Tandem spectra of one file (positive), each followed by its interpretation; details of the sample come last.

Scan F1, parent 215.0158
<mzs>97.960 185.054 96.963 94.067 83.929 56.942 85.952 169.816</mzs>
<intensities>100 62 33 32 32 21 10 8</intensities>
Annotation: Tentative composition C6H8NaO7+. A better scan would help confirm this. Some main peaks are unassigned, so the spectrum may be mixed. Observed at 2.0 min.

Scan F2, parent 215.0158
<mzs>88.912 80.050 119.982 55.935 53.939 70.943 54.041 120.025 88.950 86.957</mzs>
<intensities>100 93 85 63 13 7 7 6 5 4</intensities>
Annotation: Tentative composition C6H8NaO7+. A better scan would help confirm this. Some main peaks are unassigned, so the spectrum may be mixed. Observed at 2.0 min.

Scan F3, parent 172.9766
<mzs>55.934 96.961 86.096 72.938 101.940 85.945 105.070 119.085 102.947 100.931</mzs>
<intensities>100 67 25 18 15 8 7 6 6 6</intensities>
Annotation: Reads as inorganic or metal-containing ion. Observed at 2.0 min.

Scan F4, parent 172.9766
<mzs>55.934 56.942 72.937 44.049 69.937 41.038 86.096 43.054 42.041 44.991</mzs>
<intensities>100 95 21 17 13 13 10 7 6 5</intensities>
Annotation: Reads as inorganic or metal-containing ion. Observed at 2.0 min.

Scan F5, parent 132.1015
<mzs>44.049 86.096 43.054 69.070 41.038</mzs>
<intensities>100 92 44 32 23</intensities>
<annotation>"C2H6N+ (C4H8O2 lost)" "C5H12N+ (CH2O2 lost)" "C3H7+ (C3H7NO2 lost)" "C5H9+ (CH5NO2 lost)" "C3H5+ (C3H9NO2 lost)"</annotation>
Annotation: Tentatively Isoleucine, CCC(C)C(N)C(=O)O or a related isomer (C6H13NO2, [M+H]+). Class: Carboxylic acids and derivatives. Observed at 2.0 min.
Structure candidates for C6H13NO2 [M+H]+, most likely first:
Isoleucine, CCC(C)C(N)C(=O)O, p=66%
Leucine, CC(C)CC(N)C(=O)O, p=16%
not listed, p=18%

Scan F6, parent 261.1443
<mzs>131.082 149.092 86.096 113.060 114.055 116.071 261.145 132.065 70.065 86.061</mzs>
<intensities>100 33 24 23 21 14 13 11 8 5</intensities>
<annotation>"C5H11N2O2+ (C6H10O3 lost)" "C5H13N2O3+ from *N(O)CCCC(N)C(=O)O" "C5H12N+ (C6H9NO5 lost)" "C6H9O2+ from *C(=O)C=C(C)CCO" "C5H8NO2+ (C6H13NO3 lost)" "C5H10NO2+ from *CCCC(N)C(=O)O" "precursor" "C5H10NO3+ (C6H11NO2 lost)" "C4H8N+ (C7H13NO5 lost)" ""</annotation>
Annotation: Likely CC(=CC(=O)N(O)CCCC(N)C(=O)O)CCO (C11H20N2O5, [M+H]+). Class: Carboxylic acids and derivatives. Observed at 2.0 min.
Structure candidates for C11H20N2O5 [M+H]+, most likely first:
CC(=CC(=O)N(O)CCCC(N)C(=O)O)CCO, p=77%
not listed, p=23%

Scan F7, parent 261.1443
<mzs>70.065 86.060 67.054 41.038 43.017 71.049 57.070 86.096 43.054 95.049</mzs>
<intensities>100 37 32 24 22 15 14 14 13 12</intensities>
<annotation>"C4H8N+ (C7H13NO5 lost)" "C4H8NO+ (C7H13NO4 lost)" "C5H7+ (C6H14N2O5 lost)" "C3H5+" "C2H3O+" "C4H7O+ (C7H14N2O4 lost)" "C4H9+" "C5H12N+ (C6H9NO5 lost)" "C3H7+" "C6H7O+ (C5H14N2O4 lost)"</annotation>
Annotation: Tentatively CC(=CC(=O)N(O)CCCC(N)C(=O)O)CCO (C11H20N2O5, [M+H]+). Class: Carboxylic acids and derivatives. Observed at 2.0 min.
Structure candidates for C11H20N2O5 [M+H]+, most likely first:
CC(=CC(=O)N(O)CCCC(N)C(=O)O)CCO, p=67%
not listed, p=33%

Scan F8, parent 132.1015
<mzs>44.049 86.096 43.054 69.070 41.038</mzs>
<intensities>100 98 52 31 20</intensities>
<annotation>"C2H6N+ (C4H8O2 lost)" "C5H12N+ (CH2O2 lost)" "C3H7+ (C3H7NO2 lost)" "C5H9+ (CH5NO2 lost)" "C3H5+ (C3H9NO2 lost)"</annotation>
Annotation: Tentatively Isoleucine, CCC(C)C(N)C(=O)O or a related isomer (C6H13NO2, [M+H]+). Class: Carboxylic acids and derivatives. Observed at 2.1 min.
Structure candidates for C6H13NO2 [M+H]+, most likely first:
Isoleucine, CCC(C)C(N)C(=O)O, p=66%
Leucine, CC(C)CC(N)C(=O)O, p=16%
not listed, p=18%

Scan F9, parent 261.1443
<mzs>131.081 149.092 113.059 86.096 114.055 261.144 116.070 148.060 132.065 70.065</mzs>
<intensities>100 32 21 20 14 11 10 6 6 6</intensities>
<annotation>"C5H11N2O2+ (C6H10O3 lost)" "C5H13N2O3+ from *N(O)CCCC(N)C(=O)O" "C6H9O2+ from *C(=O)C=C(C)CCO" "C5H12N+ (C6H9NO5 lost)" "C5H8NO2+ (C6H13NO3 lost)" "precursor" "C5H10NO2+ from *CCCC(N)C(=O)O" "C5H10NO4+ (C6H11NO lost)" "C5H10NO3+ (C6H11NO2 lost)" "C4H8N+ (C7H13NO5 lost)"</annotation>
Annotation: Likely CC(=CC(=O)N(O)CCCC(N)C(=O)O)CCO (C11H20N2O5, [M+H]+). Class: Carboxylic acids and derivatives. Observed at 2.1 min.
Structure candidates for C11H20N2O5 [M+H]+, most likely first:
CC(=CC(=O)N(O)CCCC(N)C(=O)O)CCO, p=76%
not listed, p=24%

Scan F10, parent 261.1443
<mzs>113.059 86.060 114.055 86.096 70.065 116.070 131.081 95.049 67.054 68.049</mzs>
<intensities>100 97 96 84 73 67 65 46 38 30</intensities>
<annotation>"C6H9O2+ from *C(=O)C=C(C)CCO" "C4H8NO+ (C7H13NO4 lost)" "C5H8NO2+ (C6H13NO3 lost)" "C5H12N+ (C6H9NO5 lost)" "C4H8N+ (C7H13NO5 lost)" "C5H10NO2+ from *CCCC(N)C(=O)O" "C5H11N2O2+ (C6H10O3 lost)" "C6H7O+ (C5H14N2O4 lost)" "C5H7+ (C6H14N2O5 lost)" "C4H6N+ (C7H15NO5 lost)"</annotation>
Annotation: Likely CC(=CC(=O)N(O)CCCC(N)C(=O)O)CCO (C11H20N2O5, [M+H]+). Class: Carboxylic acids and derivatives. Observed at 2.1 min.
Structure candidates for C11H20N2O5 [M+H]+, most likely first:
CC(=CC(=O)N(O)CCCC(N)C(=O)O)CCO, p=76%
not listed, p=24%

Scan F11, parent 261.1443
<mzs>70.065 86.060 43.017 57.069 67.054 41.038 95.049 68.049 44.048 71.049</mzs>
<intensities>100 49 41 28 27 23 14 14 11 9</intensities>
<annotation>"C4H8N+ (C7H13NO5 lost)" "C4H8NO+ (C7H13NO4 lost)" "C2H3O+" "C4H9+" "C5H7+ (C6H14N2O5 lost)" "C3H5+" "C6H7O+ (C5H14N2O4 lost)" "C4H6N+ (C7H15NO5 lost)" "C2H6N+" "C4H7O+ (C7H14N2O4 lost)"</annotation>
Annotation: Tentatively CC(=CC(=O)N(O)CCCC(N)C(=O)O)CCO (C11H20N2O5, [M+H]+). Class: Carboxylic acids and derivatives. Observed at 2.1 min.
Structure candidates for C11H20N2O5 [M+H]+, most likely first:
CC(=CC(=O)N(O)CCCC(N)C(=O)O)CCO, p=67%
not listed, p=33%

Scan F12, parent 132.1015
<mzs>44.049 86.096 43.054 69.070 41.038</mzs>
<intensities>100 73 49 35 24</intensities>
<annotation>"C2H6N+ (C4H8O2 lost)" "C5H12N+ (CH2O2 lost)" "C3H7+ (C3H7NO2 lost)" "C5H9+ (CH5NO2 lost)" "C3H5+ (C3H9NO2 lost)"</annotation>
Annotation: Tentatively Isoleucine, CCC(C)C(N)C(=O)O or a related isomer (C6H13NO2, [M+H]+). Class: Carboxylic acids and derivatives. Observed at 2.1 min.
Structure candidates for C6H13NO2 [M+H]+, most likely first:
Isoleucine, CCC(C)C(N)C(=O)O, p=66%
Leucine, CC(C)CC(N)C(=O)O, p=16%
not listed, p=18%

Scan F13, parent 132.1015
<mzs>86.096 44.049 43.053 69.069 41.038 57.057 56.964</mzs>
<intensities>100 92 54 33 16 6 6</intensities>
<annotation>"C5H12N+ (CH2O2 lost)" "C2H6N+ (C4H8O2 lost)" "C3H7+ (C3H7NO2 lost)" "C5H9+ (CH5NO2 lost)" "C3H5+ (C3H9NO2 lost)" "" ""</annotation>
Annotation: Tentatively Isoleucine, CCC(C)C(N)C(=O)O or a related isomer (C6H13NO2, [M+H]+). Class: Carboxylic acids and derivatives. Observed at 2.1 min.
Structure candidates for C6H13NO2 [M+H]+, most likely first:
Isoleucine, CCC(C)C(N)C(=O)O, p=66%
Leucine, CC(C)CC(N)C(=O)O, p=16%
not listed, p=18%

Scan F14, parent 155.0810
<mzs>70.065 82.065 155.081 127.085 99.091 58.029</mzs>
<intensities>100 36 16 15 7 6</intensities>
<annotation>"C4H8N+ (C3H3NO2 lost)" "C5H8N+ (C2H3NO2 lost)" "precursor" "C6H11N2O+ (CO lost)" "C5H11N2+ (C2O2 lost)" "C2H4NO+ (C5H7NO lost)"</annotation>
Annotation: Likely Cyclo-prolylglycine, O=C1NCC(=O)N2CCCC12 or a close isomer (C7H10N2O2, [M+H]+). Class: Carboxylic acids and derivatives. Observed at 2.1 min.
Structure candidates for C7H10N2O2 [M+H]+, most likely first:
Cyclo-prolylglycine, O=C1NCC(=O)N2CCCC12, p=88%
not listed, p=12%

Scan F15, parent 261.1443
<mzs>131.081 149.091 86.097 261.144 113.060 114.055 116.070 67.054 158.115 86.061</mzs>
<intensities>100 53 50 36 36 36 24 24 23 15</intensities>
<annotation>"C5H11N2O2+ (C6H10O3 lost)" "C5H13N2O3+ from *N(O)CCCC(N)C(=O)O" "C5H12N+ (C6H9NO5 lost)" "precursor" "C6H9O2+ from *C(=O)C=C(C)CCO" "C5H8NO2+ (C6H13NO3 lost)" "C5H10NO2+ from *CCCC(N)C(=O)O" "C5H7+ (C6H14N2O5 lost)" "" "C4H8NO+ (C7H13NO4 lost)"</annotation>
Annotation: Likely CC(=CC(=O)N(O)CCCC(N)C(=O)O)CCO (C11H20N2O5, [M+H]+). Class: Carboxylic acids and derivatives. Observed at 2.1 min.
Structure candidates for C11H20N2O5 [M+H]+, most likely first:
CC(=CC(=O)N(O)CCCC(N)C(=O)O)CCO, p=74%
not listed, p=26%

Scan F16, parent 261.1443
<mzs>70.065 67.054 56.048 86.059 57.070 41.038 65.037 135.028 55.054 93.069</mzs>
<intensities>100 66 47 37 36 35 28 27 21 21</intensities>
<annotation>"C4H8N+ (C7H13NO5 lost)" "C5H7+ (C6H14N2O5 lost)" "C3H6N+" "C4H8NO+ (C7H13NO4 lost)" "C4H9+" "C3H5+" "" "C4H7O5+ (C7H14N2 lost)" "C4H7+" "C7H9+ (C4H12N2O5 lost)"</annotation>
Annotation: Tentatively CC(=CC(=O)N(O)CCCC(N)C(=O)O)CCO (C11H20N2O5, [M+H]+). Class: Carboxylic acids and derivatives. Observed at 2.1 min.
Structure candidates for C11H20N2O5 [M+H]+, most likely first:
CC(=CC(=O)N(O)CCCC(N)C(=O)O)CCO, p=64%
not listed, p=36%

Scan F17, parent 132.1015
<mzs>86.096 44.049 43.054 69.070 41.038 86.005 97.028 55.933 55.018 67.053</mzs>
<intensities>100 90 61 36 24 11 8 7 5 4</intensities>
<annotation>"C5H12N+ (CH2O2 lost)" "C2H6N+ (C4H8O2 lost)" "C3H7+ (C3H7NO2 lost)" "C5H9+ (CH5NO2 lost)" "C3H5+ (C3H9NO2 lost)" "" "" "" "C3H3O+ (C3H11NO lost)" ""</annotation>
Annotation: Tentatively Isoleucine, CCC(C)C(N)C(=O)O or a related isomer (C6H13NO2, [M+H]+). Class: Carboxylic acids and derivatives. Observed at 2.2 min.
Structure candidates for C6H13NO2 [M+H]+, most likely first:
Isoleucine, CCC(C)C(N)C(=O)O, p=65%
Leucine, CC(C)CC(N)C(=O)O, p=16%
not listed, p=19%

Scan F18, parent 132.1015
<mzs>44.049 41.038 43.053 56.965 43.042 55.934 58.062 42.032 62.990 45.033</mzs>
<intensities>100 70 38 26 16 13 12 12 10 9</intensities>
<annotation>"C2H6N+ (C4H8O2 lost)" "C3H5+ (C3H9NO2 lost)" "C3H7+ (C3H7NO2 lost)" "" "" "" "" "" "" "C2H5O+ (C4H9NO lost)"</annotation>
Annotation: Tentatively Leucine, CC(C)CC(N)C(=O)O or a related isomer (C6H13NO2, [M+H]+). Observed at 2.2 min.
Structure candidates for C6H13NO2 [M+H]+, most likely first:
Leucine, CC(C)CC(N)C(=O)O, p=70%
Norleucine, CCCCC(N)C(=O)O, p=3%
not listed, p=27%

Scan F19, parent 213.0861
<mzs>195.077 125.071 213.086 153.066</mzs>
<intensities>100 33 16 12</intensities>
<annotation>"C9H11N2O3+ (H2O lost)" "C6H9N2O+ (C3H4O3 lost)" "precursor" "C7H9N2O2+ (C2H4O2 lost)"</annotation>
Annotation: Tentatively O=C(O)CC1NC(=O)C2CCCN2C1=O or a related isomer (C9H12N2O4, [M+H]+). Class: Carboxylic acids and derivatives. Observed at 2.2 min.
Structure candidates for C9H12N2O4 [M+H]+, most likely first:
O=C(O)CC1NC(=O)C2CCCN2C1=O, p=57%
not listed, p=43%

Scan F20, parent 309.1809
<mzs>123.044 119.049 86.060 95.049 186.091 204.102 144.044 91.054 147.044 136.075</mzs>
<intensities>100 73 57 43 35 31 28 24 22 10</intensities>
<annotation>"C7H7O2+ (C9H18N2O2 lost)" "C8H7O+ (C8H18N2O3 lost)" "C4H8NO+" "C6H7O+" "" "C12H14NO2+ (C4H11NO2 lost)" "C9H6NO+ (C7H19NO3 lost)" "C7H7+" "C9H7O2+ (C7H18N2O2 lost)" "C8H10NO+ (C8H15NO3 lost)"</annotation>
Annotation: Likely formula C16H25N2O4 ([M]+, ion C16H25N2O4+). Class: Carboxylic acids and derivatives. A better scan would help confirm this. Observed at 2.2 min.
Structure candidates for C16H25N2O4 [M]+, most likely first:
C[N+](C)(C)CCCC(=O)NC(Cc1ccc(O)cc1)C(=O)O (in silico), p=21%
not listed, p=79%

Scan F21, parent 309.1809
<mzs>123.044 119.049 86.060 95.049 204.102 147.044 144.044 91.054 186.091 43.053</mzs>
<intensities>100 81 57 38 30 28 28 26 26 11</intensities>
<annotation>"C7H7O2+ (C9H18N2O2 lost)" "C8H7O+ (C8H18N2O3 lost)" "C4H8NO+" "C6H7O+" "C12H14NO2+ (C4H11NO2 lost)" "C9H7O2+ (C7H18N2O2 lost)" "C9H6NO+ (C7H19NO3 lost)" "C7H7+" "" "C3H7+"</annotation>
Annotation: Likely formula C16H25N2O4 ([M]+, ion C16H25N2O4+). Class: Carboxylic acids and derivatives. A better scan would help confirm this. Observed at 2.2 min.
Structure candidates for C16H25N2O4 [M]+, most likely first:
C[N+](C)(C)CCCC(=O)NC(Cc1ccc(O)cc1)C(=O)O (in silico), p=21%
not listed, p=79%

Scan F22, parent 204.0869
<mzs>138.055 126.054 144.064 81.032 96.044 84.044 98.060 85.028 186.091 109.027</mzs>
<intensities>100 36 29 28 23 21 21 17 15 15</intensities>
<annotation>"C7H8NO2+ (CH6O3 lost)" "C6H8NO2+ (C2H6O3 lost)" "C6H10NO3+ (C2H4O2 lost)" "C5H5O+ (C3H9NO4 lost)" "C5H6NO+ (C3H8O4 lost)" "C4H6NO+ (C4H8O4 lost)" "C5H8NO+ (C3H6O4 lost)" "C4H5O2+ (C4H9NO3 lost)" "" "C6H5O2+ (C2H9NO3 lost)"</annotation>
Annotation: Ion formula C8H14NO5+; adduct and structure open. A better scan would help confirm this. Observed at 2.3 min.

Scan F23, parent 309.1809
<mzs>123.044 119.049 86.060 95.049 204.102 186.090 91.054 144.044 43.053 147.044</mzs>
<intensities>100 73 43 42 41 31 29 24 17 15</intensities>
<annotation>"C7H7O2+ (C9H18N2O2 lost)" "C8H7O+ (C8H18N2O3 lost)" "C4H8NO+" "C6H7O+" "C12H14NO2+ (C4H11NO2 lost)" "" "C7H7+" "C9H6NO+ (C7H19NO3 lost)" "C3H7+" "C9H7O2+ (C7H18N2O2 lost)"</annotation>
Annotation: Likely formula C16H25N2O4 ([M]+, ion C16H25N2O4+). Class: Carboxylic acids and derivatives. A better scan would help confirm this. Observed at 2.3 min.
Structure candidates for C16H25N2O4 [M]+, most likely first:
C[N+](C)(C)CCCC(=O)NC(Cc1ccc(O)cc1)C(=O)O (in silico), p=21%
not listed, p=79%

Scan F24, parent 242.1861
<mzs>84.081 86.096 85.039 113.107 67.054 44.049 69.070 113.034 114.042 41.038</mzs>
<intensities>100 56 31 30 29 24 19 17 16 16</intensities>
<annotation>"C5H10N+ (C7H14N2O2 lost)" "C5H12N+ (C7H12N2O2 lost)" "C3H5N2O+ (C9H19NO lost)" "C6H13N2+ (C6H11NO2 lost)" "C5H7+ (C7H17N3O2 lost)" "C2H6N+ (C10H18N2O2 lost)" "C5H9+ (C7H15N3O2 lost)" "C4H5N2O2+ (C8H19N lost)" "" "C3H5+"</annotation>
Annotation: Likely formula C12H23N3O2 ([M+H]+, ion C12H24N3O2+). A better scan would help confirm this. Observed at 2.4 min.

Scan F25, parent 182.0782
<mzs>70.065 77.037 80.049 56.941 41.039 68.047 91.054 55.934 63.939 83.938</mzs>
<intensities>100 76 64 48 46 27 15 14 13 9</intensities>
<annotation>"C4H8N+ (C3H5NaO3 lost)" "" "C5H6N+ (C2H7NaO3 lost)" "" "C3H5+ (C4H8NNaO3 lost)" "C2H7NNa+ (C5H6O3 lost)" "C7H7+ (H6NNaO3 lost)" "" "" ""</annotation>
Annotation: Tentative composition C7H13NNaO3+. Observed at 2.4 min.

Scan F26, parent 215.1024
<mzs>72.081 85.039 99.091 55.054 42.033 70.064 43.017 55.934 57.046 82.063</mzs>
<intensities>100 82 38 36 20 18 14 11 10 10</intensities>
<annotation>"C4H10N+ (C5H5NO4 lost)" "C3H5N2O+ (C6H10O3 lost)" "C5H11N2+ (C4H4O4 lost)" "C4H7+ (C5H8N2O4 lost)" "C2H4N+ (C7H11NO4 lost)" "C4H8N+ (C5H7NO4 lost)" "C2H3O+ (C7H12N2O3 lost)" "" "C2H5N2+ (C7H10O4 lost)" ""</annotation>
Annotation: Likely formula C9H14N2O4 ([M+H]+, ion C9H15N2O4+). Class: Carboxylic acids and derivatives. Observed at 2.4 min.
Structure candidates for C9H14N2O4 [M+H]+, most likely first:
Cairomycin A, CC(C)C1NC(=O)C(CC(=O)O)NC1=O, p=19%
not listed, p=81%

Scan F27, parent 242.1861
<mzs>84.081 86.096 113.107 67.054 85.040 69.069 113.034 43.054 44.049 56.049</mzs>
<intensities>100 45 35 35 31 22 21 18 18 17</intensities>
<annotation>"C5H10N+ (C7H14N2O2 lost)" "C5H12N+ (C7H12N2O2 lost)" "C6H13N2+ (C6H11NO2 lost)" "C5H7+ (C7H17N3O2 lost)" "C3H5N2O+ (C9H19NO lost)" "C5H9+ (C7H15N3O2 lost)" "C4H5N2O2+ (C8H19N lost)" "C3H7+ (C9H17N3O2 lost)" "C2H6N+ (C10H18N2O2 lost)" "C3H6N+ (C9H18N2O2 lost)"</annotation>
Annotation: Likely formula C12H23N3O2 ([M+H]+, ion C12H24N3O2+). Class: Carboxylic acids and derivatives. Observed at 2.4 min.

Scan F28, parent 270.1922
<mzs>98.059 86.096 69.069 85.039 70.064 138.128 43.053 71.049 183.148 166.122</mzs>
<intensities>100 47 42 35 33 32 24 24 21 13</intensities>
<annotation>"C5H8NO+ (C7H16N4O lost)" "C5H12N+ (C7H12N4O2 lost)" "C5H9+" "C3H5N2O+ (C9H19N3O lost)" "C4H8N+" "C9H16N+ (C3H8N4O2 lost)" "C3H7+" "C4H7O+ (C8H17N5O lost)" "C10H19N2O+ (C2H5N3O lost)" "C10H16NO+ (C2H8N4O lost)"</annotation>
Annotation: Tentatively cyclo(L-Leu-Arg), CC(C)CC1NC(=O)C(CCCNC(=N)N)NC1=O or a related isomer (C12H23N5O2, [M+H]+). Class: Carboxylic acids and derivatives. A better scan would help confirm this. Observed at 2.4 min.
Structure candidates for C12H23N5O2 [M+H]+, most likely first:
cyclo(L-Leu-Arg), CC(C)CC1NC(=O)C(CCCNC(=N)N)NC1=O, p=39%
CCC(C)C1NC(=O)C(CCCNC(=N)N)NC1=O (in silico), p=6%
not listed, p=55%

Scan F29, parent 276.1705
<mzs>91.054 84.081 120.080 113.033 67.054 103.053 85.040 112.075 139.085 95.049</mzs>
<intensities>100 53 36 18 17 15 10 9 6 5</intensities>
<annotation>"C7H7+ (C8H15N3O2 lost)" "C5H10N+ (C10H12N2O2 lost)" "C8H10N+ (C7H12N2O2 lost)" "" "C5H7+" "C8H7+ (C7H15N3O2 lost)" "C3H5N2O+ (C12H17NO lost)" "C6H10NO+ (C9H12N2O lost)" "" "C6H7O+ (C9H15N3O lost)"</annotation>
Annotation: Tentative composition C15H22N3O2+. Observed at 2.4 min.

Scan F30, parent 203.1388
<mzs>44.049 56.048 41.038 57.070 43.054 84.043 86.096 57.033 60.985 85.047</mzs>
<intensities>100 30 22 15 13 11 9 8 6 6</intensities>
<annotation>"C2H6N+ (C7H13NO3 lost)" "C3H6N+ (C6H13NO3 lost)" "C3H5+ (C6H14N2O3 lost)" "C4H9+ (C5H10N2O3 lost)" "C3H7+ (C6H12N2O3 lost)" "C4H6NO+ (C5H13NO2 lost)" "C5H12N+ (C4H7NO3 lost)" "C3H5O+ (C6H14N2O2 lost)" "" ""</annotation>
Annotation: Tentatively Ala-Leu, CC(C)CC(NC(=O)C(C)N)C(=O)O or a related isomer (C9H18N2O3, [M+H]+). Class: Carboxylic acids and derivatives. Observed at 2.5 min.
Structure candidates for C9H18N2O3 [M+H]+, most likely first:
Ala-Leu, CC(C)CC(NC(=O)C(C)N)C(=O)O, p=47%
not listed, p=53%

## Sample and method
Sample origin: Aspergillus section Flavi
Mass spectrometer: Agilent Quadrupole Time-of-Flight LC/MS
This injection: material: agar culture plugs; extract: isopropanol:ethyl acetate (1:3) with 1% formic acid; medium: Czapek yeast agar (CYA); time: 7 days
Study: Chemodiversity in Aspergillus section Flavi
